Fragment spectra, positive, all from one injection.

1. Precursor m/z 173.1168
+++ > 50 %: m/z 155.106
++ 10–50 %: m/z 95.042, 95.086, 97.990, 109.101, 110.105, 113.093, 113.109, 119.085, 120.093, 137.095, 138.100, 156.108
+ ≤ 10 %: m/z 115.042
Ion C9H17O3+, likely [M+H]+ of C9H16O3; structure open. Confidence 0.85. Elutes at 3.6 min.
Annotated peaks: m/z 95.086 C7H11+ (loss of C2H6O3); m/z 109.101 C8H13+ (loss of CH2O2 + H2O); m/z 119.085 C9H11+ (loss of 3 H2O); m/z 137.095 C9H13O+ (loss of 2 H2O); m/z 155.106 C9H15O2+ (loss of H2O)

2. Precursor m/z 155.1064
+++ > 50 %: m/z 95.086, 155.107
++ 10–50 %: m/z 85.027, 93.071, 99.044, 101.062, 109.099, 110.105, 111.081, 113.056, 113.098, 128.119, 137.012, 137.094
Ion C9H15O2+, likely [M+H]+ of C9H14O2; structure open. Elutes at 3.6 min.

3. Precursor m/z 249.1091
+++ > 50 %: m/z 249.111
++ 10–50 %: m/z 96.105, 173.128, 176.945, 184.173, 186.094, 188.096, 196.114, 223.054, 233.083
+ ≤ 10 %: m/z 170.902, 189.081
Ion formula C12H18NaO4+; adduct and structure open. This ion alone may not settle the call. Much of the strong signal is not assigned to this ion. Elutes at 3.7 min.

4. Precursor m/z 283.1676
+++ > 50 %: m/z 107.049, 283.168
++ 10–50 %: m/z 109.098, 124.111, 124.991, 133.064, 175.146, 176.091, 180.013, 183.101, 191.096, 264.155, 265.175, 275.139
Best ion formula, uncertain: C19H23O2+. This scan alone may not settle the call. Much of the strong signal is not assigned to this ion. Elutes at 3.7 min.

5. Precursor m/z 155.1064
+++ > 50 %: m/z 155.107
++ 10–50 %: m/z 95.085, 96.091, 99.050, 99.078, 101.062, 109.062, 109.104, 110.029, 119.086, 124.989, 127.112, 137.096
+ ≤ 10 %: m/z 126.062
Ion C9H15O2+, likely [M+H]+ of C9H14O2; structure open. Elutes at 3.7 min.

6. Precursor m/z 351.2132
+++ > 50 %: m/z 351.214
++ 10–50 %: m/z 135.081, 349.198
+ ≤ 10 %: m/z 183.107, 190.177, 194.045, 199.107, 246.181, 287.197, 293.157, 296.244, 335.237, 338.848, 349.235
Best ion formula, uncertain: C20H31O5+. This scan alone may not settle the call. Elutes at 3.7 min.

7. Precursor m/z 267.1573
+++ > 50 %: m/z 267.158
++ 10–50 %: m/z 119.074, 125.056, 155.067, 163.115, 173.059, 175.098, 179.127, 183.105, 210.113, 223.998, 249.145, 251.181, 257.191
Best ion formula, uncertain: C15H23O4+. This scan alone may not settle the call. Much of the strong signal is not assigned to this ion. Elutes at 3.8 min.

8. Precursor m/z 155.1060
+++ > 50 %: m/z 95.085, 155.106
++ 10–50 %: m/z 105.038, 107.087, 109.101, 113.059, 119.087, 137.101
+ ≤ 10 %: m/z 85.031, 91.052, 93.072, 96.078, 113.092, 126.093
Ion C9H15O2+, likely [M+H]+ of C9H14O2; structure open. Confidence 0.87. Elutes at 3.8 min.
Annotated peaks: m/z 95.085 C7H11+ (loss of C2H4O2); m/z 107.087 C8H11+ (loss of CH4O2); m/z 109.101 C8H13+ (loss of CH2O2); m/z 113.059 C6H9O2+ (loss of C3H6); m/z 119.087 C9H11+ (loss of 2 H2O); m/z 155.106 C9H15O2+ (precursor)
Candidates for C9H14O2 [M+H]+, with the chance of each: Octahydrocoumarin, trans-(-)-, O=C1CCC2CCCCC2O1 (32%); 5-pent-4-enyloxolan-2-one, C=CCCCC1CCC(=O)O1 (9%); CC1CCC2CCC(=O)OC12 (4%); other (55%)

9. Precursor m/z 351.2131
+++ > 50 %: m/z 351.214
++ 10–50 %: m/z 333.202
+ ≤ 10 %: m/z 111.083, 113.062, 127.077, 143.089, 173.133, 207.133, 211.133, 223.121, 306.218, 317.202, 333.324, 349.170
Best ion formula, uncertain: C20H31O5+. This scan alone may not settle the call. Elutes at 3.8 min.

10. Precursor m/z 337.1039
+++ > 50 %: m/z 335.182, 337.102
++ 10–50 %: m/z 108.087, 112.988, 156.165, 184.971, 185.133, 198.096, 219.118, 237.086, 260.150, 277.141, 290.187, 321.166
Best ion formula, uncertain: C18H18NaO5+. This ion alone may not settle the call. Elutes at 3.8 min.

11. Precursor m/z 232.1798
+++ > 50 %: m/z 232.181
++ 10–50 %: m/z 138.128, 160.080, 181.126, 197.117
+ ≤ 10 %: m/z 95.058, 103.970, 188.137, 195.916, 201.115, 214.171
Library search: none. No confident formula. Mass differences fit H2O to 214.171. Fragments with one fitting formula: 138.128 C9H16N+. Elutes at 3.8 min.

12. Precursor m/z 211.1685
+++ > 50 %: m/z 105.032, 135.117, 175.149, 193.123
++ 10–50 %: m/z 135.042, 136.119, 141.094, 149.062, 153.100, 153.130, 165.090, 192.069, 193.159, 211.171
Ion formula C13H23O2+; adduct and structure open. Much of the strong signal is not assigned to this ion. Elutes at 3.9 min.

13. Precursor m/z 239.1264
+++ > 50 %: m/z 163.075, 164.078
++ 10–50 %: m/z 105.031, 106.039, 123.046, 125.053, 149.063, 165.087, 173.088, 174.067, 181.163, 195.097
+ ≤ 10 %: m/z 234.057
Ion formula C13H19O4+; adduct and structure open. This scan alone may not settle the call. Much of the strong signal is not assigned to this ion. Elutes at 4.0 min.

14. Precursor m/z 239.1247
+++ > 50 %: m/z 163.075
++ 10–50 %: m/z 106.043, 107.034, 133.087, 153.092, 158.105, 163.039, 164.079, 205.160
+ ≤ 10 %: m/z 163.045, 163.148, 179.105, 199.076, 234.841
Ion C13H19O4+, likely [M+H]+ of C13H18O4; structure open. This scan alone may not settle the call. Confidence 0.90. Elutes at 4.0 min.
Annotated peaks: m/z 107.034 C3H7O4+; m/z 133.087 C6H13O3+; m/z 153.092 C9H13O2+ (loss of C4H6O2); m/z 163.075 C10H11O2+ (loss of C3H8O2); m/z 179.105 C11H15O2+ (loss of C2H4O2)
Candidates for C13H18O4 [M+H]+, with the chance of each: 1-(2-hydroxypropoxy)propan-2-yl benzoate, CC(O)COCC(C)OC(=O)c1ccccc1 (16%); 1-(1-hydroxypropan-2-yloxy)propan-2-yl benzoate, CC(CO)OCC(C)OC(=O)c1ccccc1 (7%); 2-(2-hydroxypropoxy)propyl benzoate, CC(O)COC(C)COC(=O)c1ccccc1 (7%); 3-(3-hydroxypropoxy)propyl benzoate, O=C(OCCCOCCCO)c1ccccc1 (5%); 2-(1-hydroxypropan-2-yloxy)propyl benzoate, CC(CO)OC(C)COC(=O)c1ccccc1 (4%); other (61%)

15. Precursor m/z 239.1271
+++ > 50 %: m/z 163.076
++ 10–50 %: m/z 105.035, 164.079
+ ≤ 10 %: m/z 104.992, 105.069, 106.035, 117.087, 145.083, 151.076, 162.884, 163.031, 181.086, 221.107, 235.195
Ion C13H19O4+, likely [M+H]+ of C13H18O4; structure open. This scan alone may not settle the call. Confidence 0.93. Elutes at 4.0 min.
Annotated peaks: m/z 105.035 C7H5O+; m/z 105.069 C8H9+; m/z 151.076 C9H11O2+ (loss of C4H8O2); m/z 163.076 C10H11O2+ (loss of C3H8O2); m/z 181.086 C10H13O3+ (loss of C3H6O)
Candidates for C13H18O4 [M+H]+, with the chance of each: 1-(2-hydroxypropoxy)propan-2-yl benzoate, CC(O)COCC(C)OC(=O)c1ccccc1 (17%); 1-(1-hydroxypropan-2-yloxy)propan-2-yl benzoate, CC(CO)OCC(C)OC(=O)c1ccccc1 (8%); 2-(2-hydroxypropoxy)propyl benzoate, CC(O)COC(C)COC(=O)c1ccccc1 (8%); 3-(3-hydroxypropoxy)propyl benzoate, O=C(OCCCOCCCO)c1ccccc1 (5%); 2-(1-hydroxypropan-2-yloxy)propyl benzoate, CC(CO)OC(C)COC(=O)c1ccccc1 (4%); other (58%)

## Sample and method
Species: Homo sapiens
Acquired on: maXis
Time: Week 12
Material: skin swab, armpit
Method: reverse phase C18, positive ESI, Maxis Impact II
Clinical group: healthy
Data set: Lululemon clothes study
